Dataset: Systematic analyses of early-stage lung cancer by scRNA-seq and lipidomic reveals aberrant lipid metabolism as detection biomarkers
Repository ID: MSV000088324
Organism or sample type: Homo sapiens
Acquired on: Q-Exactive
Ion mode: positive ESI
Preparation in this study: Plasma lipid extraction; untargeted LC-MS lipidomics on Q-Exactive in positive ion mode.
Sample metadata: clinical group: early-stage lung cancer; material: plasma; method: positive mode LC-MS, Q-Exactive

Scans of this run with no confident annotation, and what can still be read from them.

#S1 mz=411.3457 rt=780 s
57.071: 417 <C4H9+>, 59.061: 194, 71.087: 508 <C5H11+>, 74.097: 675, 81.071: 228 <C6H9+>, 85.102: 302 <C6H13+>, 95.086: 490 <C7H11+>, 109.102: 120 <C8H13+>, 183.174: 85 <C12H23O+>, 411.349: 999 <C25H47O4+ precursor>
Annotation: The ion is C25H47O4+. Likely class: Glycerolipids. (p = 1.00)

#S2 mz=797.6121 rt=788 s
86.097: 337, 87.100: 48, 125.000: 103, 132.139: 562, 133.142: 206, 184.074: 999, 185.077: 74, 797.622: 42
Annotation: By mass alone: 132.139 C7H18NO+, 86.097 C5H12N+.

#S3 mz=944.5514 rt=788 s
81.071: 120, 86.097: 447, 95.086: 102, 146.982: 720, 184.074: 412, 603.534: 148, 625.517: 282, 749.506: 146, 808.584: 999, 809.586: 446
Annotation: By mass alone: 95.086 C7H11+, 86.097 C5H12N+, 81.071 C6H9+.

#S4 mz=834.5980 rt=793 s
67.055: 88 <C5H7+>, 71.074: 93, 81.071: 92 <C6H9+>, 86.097: 616 <C5H12N+>, 95.086: 94 <C7H11+>, 146.982: 999 <C2H5NaO4P+>, 184.074: 675, 651.534: 210, 775.520: 175, 834.600: 717 <C46H86NNaO8P+ precursor>
Annotation: C46H86NNaO8P+; most likely C46H86NO8P as [M+Na]+. No structure assigned. Likely class: Glycerophospholipids. (p = 0.84)

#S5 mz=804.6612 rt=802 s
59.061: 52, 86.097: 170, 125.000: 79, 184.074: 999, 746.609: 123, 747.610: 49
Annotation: By mass alone: 86.097 C5H12N+, 59.061 C2H7N2+.

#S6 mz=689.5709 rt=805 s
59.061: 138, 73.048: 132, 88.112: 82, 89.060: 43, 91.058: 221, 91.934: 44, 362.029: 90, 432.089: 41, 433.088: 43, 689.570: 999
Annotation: By mass alone: 89.060 C4H9O2+, 88.112 C5H14N+, 59.061 C2H7N2+. Commonly read as 89.060 (polyethylene glycol unit), though other structures fit.

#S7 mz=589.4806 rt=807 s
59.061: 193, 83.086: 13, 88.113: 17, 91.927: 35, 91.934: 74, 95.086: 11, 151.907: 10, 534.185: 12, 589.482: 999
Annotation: The ion is C35H66NaO5+. This ion alone may not settle the call.

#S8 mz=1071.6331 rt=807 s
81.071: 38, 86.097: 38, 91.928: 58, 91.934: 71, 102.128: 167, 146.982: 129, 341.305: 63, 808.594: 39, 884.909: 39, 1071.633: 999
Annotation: By mass alone: 102.128 C6H16N+, 86.097 C5H12N+, 81.071 C6H9+.

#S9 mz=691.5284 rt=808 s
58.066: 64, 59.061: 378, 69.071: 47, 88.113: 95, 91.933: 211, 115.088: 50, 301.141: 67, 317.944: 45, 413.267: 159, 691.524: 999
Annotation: By mass alone: 115.088 C5H11N2O+, 88.113 C5H14N+, 69.071 C5H9+, 59.061 C2H7N2+, 58.066 C3H8N+.

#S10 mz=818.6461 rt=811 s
71.086: 41 <C5H11+>, 86.097: 198 <C5H12N+>, 125.000: 85, 146.982: 64 <C2H5NaO4P+>, 184.074: 999, 185.078: 56, 760.585: 121
Annotation: Tentative composition C47H90NNaO6P+. This ion alone may not settle the call. (p = 0.87)

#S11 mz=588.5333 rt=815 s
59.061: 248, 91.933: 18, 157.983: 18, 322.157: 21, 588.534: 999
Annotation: The ion is C36H71NNaO3+. This ion alone may not settle the call.

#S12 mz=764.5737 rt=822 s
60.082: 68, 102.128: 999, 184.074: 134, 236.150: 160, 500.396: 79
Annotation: By mass alone: 102.128 C6H16N+, 60.082 C3H10N+.

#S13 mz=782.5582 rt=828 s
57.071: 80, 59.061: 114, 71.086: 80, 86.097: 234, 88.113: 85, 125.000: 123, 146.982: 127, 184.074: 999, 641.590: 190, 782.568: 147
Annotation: By mass alone: 88.113 C5H14N+, 86.097 C5H12N+, 71.086 C5H11+, 59.061 C2H7N2+, 57.071 C4H9+.

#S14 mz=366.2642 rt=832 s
81.071: 90 <C6H9+>, 88.113: 999 <C5H14N+>, 91.931: 159
Annotation: Tentative composition C21H36NO4+. (p = 0.85)

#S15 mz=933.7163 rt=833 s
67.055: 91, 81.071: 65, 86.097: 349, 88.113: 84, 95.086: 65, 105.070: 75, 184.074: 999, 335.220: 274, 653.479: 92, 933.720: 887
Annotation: By mass alone: 105.070 C8H9+, 95.086 C7H11+, 88.113 C5H14N+, 86.097 C5H12N+, 81.071 C6H9+, 67.055 C5H7+.
